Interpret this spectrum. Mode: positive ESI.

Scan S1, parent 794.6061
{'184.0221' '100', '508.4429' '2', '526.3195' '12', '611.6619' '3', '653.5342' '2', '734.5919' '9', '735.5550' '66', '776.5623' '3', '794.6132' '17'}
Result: Ion formula probably C46H85NO7P+. This scan alone may not settle the call. Some main peaks are unassigned, so the spectrum may be mixed. RT 21.3 min.

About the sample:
Instrument: LTQ Velos ETD
Sample: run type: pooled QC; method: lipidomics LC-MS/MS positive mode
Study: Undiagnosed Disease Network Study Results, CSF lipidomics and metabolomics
